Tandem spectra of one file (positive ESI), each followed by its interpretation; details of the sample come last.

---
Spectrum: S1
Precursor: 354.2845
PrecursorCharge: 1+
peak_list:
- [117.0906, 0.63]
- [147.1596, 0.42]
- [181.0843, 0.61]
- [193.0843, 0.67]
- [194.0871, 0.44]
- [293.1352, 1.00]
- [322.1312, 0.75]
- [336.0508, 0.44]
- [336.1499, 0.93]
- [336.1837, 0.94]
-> Ion formula C17H40NO6+; adduct and structure open. This scan alone may not settle the call. Retention time: 5.0 min.

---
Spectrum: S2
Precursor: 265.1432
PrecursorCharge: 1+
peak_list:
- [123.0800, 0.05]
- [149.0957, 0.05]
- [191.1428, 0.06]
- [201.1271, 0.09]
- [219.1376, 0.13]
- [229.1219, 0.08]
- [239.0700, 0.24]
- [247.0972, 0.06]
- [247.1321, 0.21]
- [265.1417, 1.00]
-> [M+H]+ of C15H20O4; best candidate, uncertain: CC(C(=O)O)=C1CCC2(C)CCC(=O)C(C)C2C1=O. Retention time: 5.1 min.
Fragment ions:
- 123.0800 = C8H11O+
- 149.0957 = C10H13O+
- 191.1428 = C13H19O+ (C2H2O3 lost)
- 201.1271 = C14H17O+ (CH2O2 + H2O lost)
- 219.1376 = C14H19O2+ (CH2O2 lost)
- 229.1219 = C15H17O2+ (2 H2O lost)
- 247.1321 = C15H19O3+ (H2O lost)
- 265.1417 = C15H21O4+ precursor
Structure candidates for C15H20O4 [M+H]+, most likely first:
- CC(C(=O)O)=C1CCC2(C)CCC(=O)C(C)C2C1=O: 0.55
- CC1CCC2C(C)C(=O)OC2C2OC1=CC(=O)C2C: 0.07
- CC1=C2C3OC(=O)C(C)C3CCC(C)(O)C2CC1=O: 0.04
- something else: 0.34

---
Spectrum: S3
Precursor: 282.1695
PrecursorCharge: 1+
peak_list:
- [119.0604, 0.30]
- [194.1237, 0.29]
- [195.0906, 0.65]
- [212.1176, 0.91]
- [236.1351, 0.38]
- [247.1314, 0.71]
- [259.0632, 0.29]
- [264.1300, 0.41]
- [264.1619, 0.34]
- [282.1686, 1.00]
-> Ion formula C15H24NO4+; adduct and structure open. Retention time: 5.2 min.

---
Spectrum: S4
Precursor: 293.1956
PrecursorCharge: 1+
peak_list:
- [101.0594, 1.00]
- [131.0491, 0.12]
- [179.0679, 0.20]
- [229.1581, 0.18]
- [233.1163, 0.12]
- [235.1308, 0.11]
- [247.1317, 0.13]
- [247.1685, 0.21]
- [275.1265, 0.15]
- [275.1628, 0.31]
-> Ion formula C14H29O6+; adduct and structure open. Retention time: 5.7 min.

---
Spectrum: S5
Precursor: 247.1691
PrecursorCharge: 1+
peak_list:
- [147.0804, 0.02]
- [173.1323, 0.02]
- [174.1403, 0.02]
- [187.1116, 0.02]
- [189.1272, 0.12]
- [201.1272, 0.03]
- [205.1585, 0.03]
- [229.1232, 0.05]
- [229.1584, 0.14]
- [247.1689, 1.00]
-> C16H23O2+; most likely C16H22O2 as [M+H]+. No structure assigned. Retention time: 5.8 min.
Fragment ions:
- 147.0804 = C10H11O+
- 173.1323 = C13H17+ (C3H6O2 lost)
- 174.1403 = C13H18+•
- 187.1116 = C13H15O+ (C3H8O lost)
- 189.1272 = C13H17O+ (C3H6O lost)
- 201.1272 = C14H17O+ (C2H6O lost)
- 205.1585 = C14H21O+ (C2H2O lost)
- 229.1584 = C16H21O+ (H2O lost)
- 247.1689 = C16H23O2+ precursor
Structure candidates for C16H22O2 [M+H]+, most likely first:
- CC(=O)C=C(C)C=CC1C(C)=CC(=O)CC1(C)C: 0.06
- 10-butyl-2-methyltricyclo[6.3.0.01,5]undec-10-ene-3,7-dione, CCCCC1=CC23C(CC(=O)C2C)CC(=O)C3C1: 0.05
- something else: 0.89

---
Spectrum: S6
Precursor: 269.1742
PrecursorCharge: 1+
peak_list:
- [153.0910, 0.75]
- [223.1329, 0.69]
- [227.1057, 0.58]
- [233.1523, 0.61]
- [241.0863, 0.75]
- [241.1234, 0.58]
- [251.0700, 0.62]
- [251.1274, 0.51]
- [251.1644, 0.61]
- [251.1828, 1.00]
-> Ion formula C15H25O4+; adduct and structure open. Retention time: 6.0 min.
Fragment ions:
- 153.0910 = C9H13O2+
- 223.1329 = C13H19O3+ (C2H6O lost)
- 233.1523 = C15H21O2+ (2 H2O lost)
- 251.1644 = C15H23O3+ (H2O lost)

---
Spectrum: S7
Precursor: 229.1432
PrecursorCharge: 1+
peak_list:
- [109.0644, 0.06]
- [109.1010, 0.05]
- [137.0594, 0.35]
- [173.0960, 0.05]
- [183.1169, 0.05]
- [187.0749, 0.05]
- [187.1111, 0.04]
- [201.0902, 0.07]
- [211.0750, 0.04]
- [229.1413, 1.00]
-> By mass alone: 109.1010 C8H13+, 109.0644 C7H9O+. Retention time: 6.0 min.

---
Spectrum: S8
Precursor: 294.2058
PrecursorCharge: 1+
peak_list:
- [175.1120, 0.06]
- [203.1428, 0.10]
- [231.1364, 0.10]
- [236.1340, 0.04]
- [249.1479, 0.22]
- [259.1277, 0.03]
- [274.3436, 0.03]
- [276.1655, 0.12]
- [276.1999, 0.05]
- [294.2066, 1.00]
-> Ion formula C17H28NO3+; adduct and structure open. Retention time: 6.1 min.

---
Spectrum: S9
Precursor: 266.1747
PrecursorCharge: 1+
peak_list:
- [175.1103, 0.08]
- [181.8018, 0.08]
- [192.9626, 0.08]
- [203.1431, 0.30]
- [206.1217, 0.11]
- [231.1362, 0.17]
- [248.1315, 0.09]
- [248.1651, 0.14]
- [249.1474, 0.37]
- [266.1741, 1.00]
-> Ion formula C15H24NO3+; adduct and structure open. Retention time: 6.2 min.

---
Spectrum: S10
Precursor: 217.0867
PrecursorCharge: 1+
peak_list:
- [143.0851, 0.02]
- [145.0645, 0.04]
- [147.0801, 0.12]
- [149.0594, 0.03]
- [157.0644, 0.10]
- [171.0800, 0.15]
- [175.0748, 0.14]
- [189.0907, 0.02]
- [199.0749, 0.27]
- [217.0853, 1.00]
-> C13H13O3+; most likely C13H12O3 as [M+H]+. No structure assigned. Retention time: 6.3 min.
Fragment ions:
- 143.0851 = C11H11+ (C2H2O3 lost)
- 145.0645 = C10H9O+ (C3H4O2 lost)
- 147.0801 = C10H11O+ (C3H2O2 lost)
- 149.0594 = C9H9O2+ (C4H4O lost)
- 157.0644 = C11H9O+ (C2H4O2 lost)
- 171.0800 = C12H11O+ (CH2O2 lost)
- 175.0748 = C11H11O2+ (C2H2O lost)
- 189.0907 = C12H13O2+ (CO lost)
- 199.0749 = C13H11O2+ (H2O lost)
- 217.0853 = C13H13O3+ precursor

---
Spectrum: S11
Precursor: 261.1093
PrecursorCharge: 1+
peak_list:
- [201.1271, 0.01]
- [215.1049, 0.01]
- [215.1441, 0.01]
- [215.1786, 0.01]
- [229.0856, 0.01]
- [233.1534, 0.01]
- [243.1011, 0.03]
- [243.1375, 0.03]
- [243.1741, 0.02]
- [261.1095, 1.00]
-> Tentative composition C13H18NaO4+. This scan alone may not settle the call. Retention time: 6.5 min.

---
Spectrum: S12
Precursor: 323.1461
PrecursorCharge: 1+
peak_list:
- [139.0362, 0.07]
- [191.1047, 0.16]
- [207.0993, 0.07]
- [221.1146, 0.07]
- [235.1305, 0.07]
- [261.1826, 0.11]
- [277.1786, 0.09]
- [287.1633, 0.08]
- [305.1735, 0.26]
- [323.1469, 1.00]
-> Tentative composition C15H24NaO6+. Retention time: 6.8 min.
Fragment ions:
- 139.0362 = C5H8NaO3+
- 191.1047 = C10H16NaO2+
- 207.0993 = C10H16NaO3+
- 221.1146 = C11H18NaO3+
- 235.1305 = C12H20NaO3+ (C3H4O3 lost)
- 323.1469 = C15H24NaO6+ precursor

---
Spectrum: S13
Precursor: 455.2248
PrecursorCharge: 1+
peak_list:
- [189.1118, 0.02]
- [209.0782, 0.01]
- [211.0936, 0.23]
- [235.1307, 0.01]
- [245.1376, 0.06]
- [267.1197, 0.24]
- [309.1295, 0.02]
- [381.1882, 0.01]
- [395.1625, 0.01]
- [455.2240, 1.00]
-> Tentative composition C21H36NaO9+. Retention time: 6.8 min.
Fragment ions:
- 189.1118 = C9H17O4+
- 209.0782 = C9H14NaO4+
- 211.0936 = C9H16NaO4+
- 245.1376 = C12H21O5+
- 267.1197 = C12H20NaO5+
- 309.1295 = C14H22NaO6+
- 455.2240 = C21H36NaO9+ precursor

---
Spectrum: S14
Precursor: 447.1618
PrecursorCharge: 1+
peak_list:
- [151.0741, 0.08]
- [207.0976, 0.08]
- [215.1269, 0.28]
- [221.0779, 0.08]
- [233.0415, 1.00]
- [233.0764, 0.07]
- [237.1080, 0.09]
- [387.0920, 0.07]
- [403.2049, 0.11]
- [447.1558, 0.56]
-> Tentative composition C21H28NaO9+. Another ion of the same compound would help confirm this. Retention time: 6.9 min.
Fragment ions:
- 151.0741 = C9H11O2+
- 215.1269 = C11H19O4+
- 221.0779 = C10H14NaO4+
- 233.0415 = C10H10NaO5+

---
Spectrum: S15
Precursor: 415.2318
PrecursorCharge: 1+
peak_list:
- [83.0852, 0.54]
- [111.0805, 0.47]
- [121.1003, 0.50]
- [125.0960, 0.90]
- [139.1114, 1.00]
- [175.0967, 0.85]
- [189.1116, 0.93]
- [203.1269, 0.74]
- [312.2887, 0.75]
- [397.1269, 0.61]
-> Tentative composition C21H35O8+. Retention time: 7.0 min.
Fragment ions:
- 83.0852 = C6H11+
- 111.0805 = C7H11O+
- 121.1003 = C9H13+
- 125.0960 = C8H13O+
- 139.1114 = C9H15O+
- 175.0967 = C8H15O4+
- 189.1116 = C9H17O4+
- 203.1269 = C10H19O4+

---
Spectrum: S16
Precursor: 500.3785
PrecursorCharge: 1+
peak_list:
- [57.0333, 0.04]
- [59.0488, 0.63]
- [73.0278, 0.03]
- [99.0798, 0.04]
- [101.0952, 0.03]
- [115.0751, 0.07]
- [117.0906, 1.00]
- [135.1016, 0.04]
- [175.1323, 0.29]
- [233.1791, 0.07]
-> Likely PPG (8), CC(O)COC(C)COC(C)COC(C)COC(C)COC(C)COC(C)COC(C)CO (C24H50O9, [M+NH4]+). Class: Organooxygen compounds. Retention time: 7.1 min.
Fragment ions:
- 59.0488 = C3H7O+
- 115.0751 = C6H11O2+
- 117.0906 = C6H13O2+
- 175.1323 = C9H19O3+
Structure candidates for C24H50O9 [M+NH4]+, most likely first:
- PPG (8), CC(O)COC(C)COC(C)COC(C)COC(C)COC(C)COC(C)COC(C)CO: 0.71
- CC(O)COC(C)COC(C)COC(C)COCC(C)OCC(C)OCC(C)OCC(C)O: 0.06
- something else: 0.23

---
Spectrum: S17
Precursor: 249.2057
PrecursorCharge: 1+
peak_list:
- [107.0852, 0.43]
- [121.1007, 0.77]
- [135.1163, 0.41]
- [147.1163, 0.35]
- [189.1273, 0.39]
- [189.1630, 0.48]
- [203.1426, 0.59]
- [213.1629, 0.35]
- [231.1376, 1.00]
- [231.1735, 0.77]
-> Tentative composition C13H29O4+. The call may need more than this one scan. Retention time: 7.3 min.

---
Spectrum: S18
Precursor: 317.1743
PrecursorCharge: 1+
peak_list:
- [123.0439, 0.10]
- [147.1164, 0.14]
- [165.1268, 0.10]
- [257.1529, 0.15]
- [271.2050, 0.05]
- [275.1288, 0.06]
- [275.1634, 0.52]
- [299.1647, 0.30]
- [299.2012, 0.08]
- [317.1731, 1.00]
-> C19H25O4+; most likely C19H24O4 as [M+H]+. No structure assigned. Retention time: 7.7 min.
Fragment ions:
- 123.0439 = C7H7O2+
- 147.1164 = C11H15+
- 165.1268 = C11H17O+
- 257.1529 = C17H21O2+ (C2H4O2 lost)
- 275.1634 = C17H23O3+ (C2H2O lost)
- 317.1731 = C19H25O4+ precursor

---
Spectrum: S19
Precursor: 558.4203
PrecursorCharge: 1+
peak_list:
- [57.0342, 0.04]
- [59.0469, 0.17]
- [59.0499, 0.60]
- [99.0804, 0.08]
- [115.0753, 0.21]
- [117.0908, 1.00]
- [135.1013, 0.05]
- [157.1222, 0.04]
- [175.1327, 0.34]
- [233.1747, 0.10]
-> [M+NH4]+ of C27H56O10; best candidate, uncertain: PPG (9), CC(O)COC(C)COC(C)COC(C)COC(C)COC(C)COC(C)COC(C)COC(C)CO. Class: Organooxygen compounds. Retention time: 7.9 min.
Fragment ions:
- 59.0499 = C3H7O+
- 99.0804 = C6H11O+
- 115.0753 = C6H11O2+
- 117.0908 = C6H13O2+
- 135.1013 = C6H15O3+
- 157.1222 = C9H17O2+
- 175.1327 = C9H19O3+
- 233.1747 = C12H25O4+
Structure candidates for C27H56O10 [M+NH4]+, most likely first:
- PPG (9), CC(O)COC(C)COC(C)COC(C)COC(C)COC(C)COC(C)COC(C)COC(C)CO: 0.70
- something else: 0.30

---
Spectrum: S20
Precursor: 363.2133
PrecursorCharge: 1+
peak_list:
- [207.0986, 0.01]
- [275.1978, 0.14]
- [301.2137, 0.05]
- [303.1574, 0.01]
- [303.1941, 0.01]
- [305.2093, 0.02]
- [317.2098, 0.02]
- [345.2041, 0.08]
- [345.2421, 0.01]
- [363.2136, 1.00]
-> C19H32NaO5+; most likely C19H32O5 as [M+Na]+. No structure assigned. Retention time: 8.1 min.
Fragment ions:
- 207.0986 = C10H16NaO3+
- 275.1978 = C16H28NaO2+ (C3H4O3 lost)
- 301.2137 = C18H30NaO2+ (CH2O3 lost)
- 303.1941 = C19H27O3+ (H5NaO2 lost)
- 363.2136 = C19H32NaO5+ precursor

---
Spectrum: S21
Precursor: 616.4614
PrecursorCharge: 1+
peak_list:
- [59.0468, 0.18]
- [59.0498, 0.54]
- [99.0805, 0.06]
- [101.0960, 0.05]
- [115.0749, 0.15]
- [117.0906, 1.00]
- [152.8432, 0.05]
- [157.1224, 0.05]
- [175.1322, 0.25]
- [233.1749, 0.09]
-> [M+NH4]+ of C30H62O11; best candidate, uncertain: PPG (10), CC(O)COC(C)COC(C)COC(C)COC(C)COC(C)COC(C)COC(C)COC(C)COC(C)CO. Class: Organooxygen compounds. Retention time: 8.4 min.
Fragment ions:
- 59.0498 = C3H7O+
- 99.0805 = C6H11O+
- 101.0960 = C6H13O+
- 115.0749 = C6H11O2+
- 117.0906 = C6H13O2+
- 157.1224 = C9H17O2+
- 175.1322 = C9H19O3+
- 233.1749 = C12H25O4+
Structure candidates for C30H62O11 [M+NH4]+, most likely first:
- PPG (10), CC(O)COC(C)COC(C)COC(C)COC(C)COC(C)COC(C)COC(C)COC(C)COC(C)CO: 0.65
- CC(O)COC(C)COC(C)COC(C)COC(C)COCC(C)OCC(C)OCC(C)OCC(C)OCC(C)O: 0.07
- something else: 0.28

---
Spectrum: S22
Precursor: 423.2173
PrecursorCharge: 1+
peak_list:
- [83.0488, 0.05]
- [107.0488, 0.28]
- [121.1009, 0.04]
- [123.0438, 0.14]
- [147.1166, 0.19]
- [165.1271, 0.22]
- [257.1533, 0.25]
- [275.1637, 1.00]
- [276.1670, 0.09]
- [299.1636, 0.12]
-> Tentative composition C26H31O5+. Retention time: 8.4 min.
Fragment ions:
- 83.0488 = C5H7O+
- 107.0488 = C7H7O+
- 123.0438 = C7H7O2+
- 147.1166 = C11H15+
- 165.1271 = C11H17O+
- 257.1533 = C17H21O2+
- 275.1637 = C17H23O3+
- 299.1636 = C19H23O3+

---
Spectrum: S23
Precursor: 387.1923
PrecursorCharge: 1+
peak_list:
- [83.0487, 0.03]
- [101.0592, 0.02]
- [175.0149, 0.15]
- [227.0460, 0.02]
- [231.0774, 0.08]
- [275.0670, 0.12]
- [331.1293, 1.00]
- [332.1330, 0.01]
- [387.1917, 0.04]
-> Losses from the precursor: C4H8 to 331.1293. Ranked ion formulas (unconfirmed): C19H32O6P+, score 0.53; C24H28NaO3+, score 0.09. Top candidate: [M+H]+ of C19H31O6P. Assuming C19H32O6P+: peaks explained: 331.1293 C15H24O6P+, 275.0670 C11H16O6P+, 231.0774 C10H16O4P+, 175.0149 C6H8O4P+. Retention time: 8.4 min.

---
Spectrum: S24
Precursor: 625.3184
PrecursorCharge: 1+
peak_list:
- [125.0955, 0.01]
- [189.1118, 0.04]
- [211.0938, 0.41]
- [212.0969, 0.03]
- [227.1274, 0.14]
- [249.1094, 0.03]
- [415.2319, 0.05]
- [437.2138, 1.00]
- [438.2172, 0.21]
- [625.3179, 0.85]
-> Tentative composition C30H50NaO12+. Retention time: 8.5 min.
Fragment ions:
- 189.1118 = C9H17O4+
- 211.0938 = C9H16NaO4+
- 227.1274 = C12H19O4+
- 415.2319 = C21H35O8+
- 437.2138 = C21H34NaO8+
- 625.3179 = C30H50NaO12+ precursor

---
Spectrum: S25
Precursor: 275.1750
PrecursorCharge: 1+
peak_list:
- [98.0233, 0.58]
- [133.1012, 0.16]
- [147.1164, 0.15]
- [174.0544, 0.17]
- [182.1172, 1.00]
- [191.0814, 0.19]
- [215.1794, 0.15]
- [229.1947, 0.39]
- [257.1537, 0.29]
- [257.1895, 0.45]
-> C16H23N2O2+; most likely C16H22N2O2 as [M+H]+. No structure assigned. This scan alone may not settle the call. Retention time: 8.5 min.
Fragment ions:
- 98.0233 = C4H4NO2+
- 133.1012 = C10H13+
- 147.1164 = C11H15+
- 174.0544 = C10H8NO2+
- 182.1172 = C10H16NO2+ (C6H7N lost)
- 191.0814 = C10H11N2O2+ (C6H12 lost)

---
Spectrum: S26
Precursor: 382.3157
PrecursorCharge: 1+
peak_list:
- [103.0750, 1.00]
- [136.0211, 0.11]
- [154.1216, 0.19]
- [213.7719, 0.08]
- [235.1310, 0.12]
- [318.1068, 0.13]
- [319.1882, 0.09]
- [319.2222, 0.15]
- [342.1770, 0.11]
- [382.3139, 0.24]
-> Tentative composition C19H44NO6+. Another ion of the same compound would help confirm this. Retention time: 8.9 min.
Fragment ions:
- 103.0750 = C5H11O2+
- 154.1216 = C9H16NO+
- 382.3139 = C19H44NO6+ precursor

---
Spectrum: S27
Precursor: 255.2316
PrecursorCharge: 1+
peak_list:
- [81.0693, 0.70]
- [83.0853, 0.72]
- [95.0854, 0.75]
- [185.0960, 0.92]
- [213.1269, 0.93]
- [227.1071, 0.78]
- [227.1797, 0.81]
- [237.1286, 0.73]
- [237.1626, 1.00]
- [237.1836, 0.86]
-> Tentative composition C16H31O2+. Retention time: 9.1 min.

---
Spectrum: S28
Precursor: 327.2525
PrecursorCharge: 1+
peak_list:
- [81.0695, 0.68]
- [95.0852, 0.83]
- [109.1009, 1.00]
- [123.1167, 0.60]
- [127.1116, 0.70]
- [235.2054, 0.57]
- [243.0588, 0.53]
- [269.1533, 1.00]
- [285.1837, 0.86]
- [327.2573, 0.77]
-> Probably MG 16:2, C19H34O4, as [M+H]+. Retention time: 9.1 min.
Fragment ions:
- 81.0695 = C6H9+
- 95.0852 = C7H11+
- 109.1009 = C8H13+
- 123.1167 = C9H15+
- 127.1116 = C8H15O+
- 235.2054 = C16H27O+ (C3H8O3 lost)

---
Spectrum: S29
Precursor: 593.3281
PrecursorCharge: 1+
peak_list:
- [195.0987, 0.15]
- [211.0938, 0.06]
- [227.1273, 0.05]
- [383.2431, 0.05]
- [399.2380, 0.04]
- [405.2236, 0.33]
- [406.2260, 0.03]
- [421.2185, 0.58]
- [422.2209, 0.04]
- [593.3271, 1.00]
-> Tentative composition C30H50NaO10+. Retention time: 9.3 min.
Fragment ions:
- 195.0987 = C9H16NaO3+
- 211.0938 = C9H16NaO4+
- 227.1273 = C12H19O4+
- 383.2431 = C21H35O6+
- 399.2380 = C21H35O7+
- 405.2236 = C21H34NaO6+
- 421.2185 = C21H34NaO7+
- 593.3271 = C30H50NaO10+ precursor

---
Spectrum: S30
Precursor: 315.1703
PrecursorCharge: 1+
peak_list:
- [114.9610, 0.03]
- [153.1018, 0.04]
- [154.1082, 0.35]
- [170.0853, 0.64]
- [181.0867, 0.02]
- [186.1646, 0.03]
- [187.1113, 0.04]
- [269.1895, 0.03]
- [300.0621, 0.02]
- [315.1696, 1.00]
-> By mass alone: 154.1082 C6H12N5+, 153.1018 C8H13N2O+. Retention time: 9.3 min.

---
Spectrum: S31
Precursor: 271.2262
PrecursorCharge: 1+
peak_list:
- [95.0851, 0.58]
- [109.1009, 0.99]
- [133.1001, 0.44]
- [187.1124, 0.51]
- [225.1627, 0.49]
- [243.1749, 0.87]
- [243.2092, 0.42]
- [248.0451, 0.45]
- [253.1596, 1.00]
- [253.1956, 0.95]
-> Tentative composition C16H31O3+. This scan alone may not settle the call. Retention time: 9.4 min.

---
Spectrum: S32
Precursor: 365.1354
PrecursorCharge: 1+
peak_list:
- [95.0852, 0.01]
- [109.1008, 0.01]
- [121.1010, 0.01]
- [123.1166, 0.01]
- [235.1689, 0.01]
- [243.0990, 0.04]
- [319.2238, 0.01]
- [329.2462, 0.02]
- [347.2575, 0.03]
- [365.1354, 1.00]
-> Tentative composition C20H22NaO5+. Retention time: 9.5 min.
Fragment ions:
- 95.0852 = C7H11+
- 109.1008 = C8H13+
- 121.1010 = C9H13+
- 123.1166 = C9H15+
- 243.0990 = C13H16NaO3+
- 365.1354 = C20H22NaO5+ precursor

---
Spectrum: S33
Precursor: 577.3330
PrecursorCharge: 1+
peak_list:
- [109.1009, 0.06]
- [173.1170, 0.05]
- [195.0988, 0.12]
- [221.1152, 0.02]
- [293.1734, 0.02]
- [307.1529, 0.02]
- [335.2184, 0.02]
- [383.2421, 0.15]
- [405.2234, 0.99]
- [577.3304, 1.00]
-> Tentative composition C30H50NaO9+. Retention time: 9.7 min.
Fragment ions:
- 109.1009 = C8H13+
- 173.1170 = C9H17O3+
- 195.0988 = C9H16NaO3+
- 383.2421 = C21H35O6+
- 405.2234 = C21H34NaO6+
- 577.3304 = C30H50NaO9+ precursor

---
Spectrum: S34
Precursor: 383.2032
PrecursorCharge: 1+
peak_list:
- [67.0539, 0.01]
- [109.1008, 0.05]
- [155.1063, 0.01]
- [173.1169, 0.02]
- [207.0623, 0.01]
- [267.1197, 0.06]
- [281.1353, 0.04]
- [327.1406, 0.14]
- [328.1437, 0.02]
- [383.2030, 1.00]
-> Likely Tributyl citrate, CCCCOC(=O)CC(O)(CC(=O)OCCCC)C(=O)OCCCC (C18H32O7, [M+Na]+). Class: Carboxylic acids and derivatives. Retention time: 9.7 min.
Fragment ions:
- 67.0539 = C5H7+
- 109.1008 = C8H13+
- 155.1063 = C9H15O2+
- 173.1169 = C9H17O3+
- 207.0623 = C9H12NaO4+
- 267.1197 = C12H20NaO5+
- 281.1353 = C13H22NaO5+
- 327.1406 = C14H24NaO7+ (C4H8 lost)
- 383.2030 = C18H32NaO7+ precursor
Structure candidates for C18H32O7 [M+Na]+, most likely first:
- Tributyl citrate, CCCCOC(=O)CC(O)(CC(=O)OCCCC)C(=O)OCCCC: 0.86
- tris(2-methylpropyl) 2-hydroxypropane-1,2,3-tricarboxylate, CC(C)COC(=O)CC(O)(CC(=O)OCC(C)C)C(=O)OCC(C)C: 0.06
- something else: 0.08

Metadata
Source given for the study: environmental samples
Instrument: LTQ Orbitrap Elite
Latitude and longitude as deposited: 32.87 N, 117.25 W
Setting: coastal air
Material: aerosol
Method: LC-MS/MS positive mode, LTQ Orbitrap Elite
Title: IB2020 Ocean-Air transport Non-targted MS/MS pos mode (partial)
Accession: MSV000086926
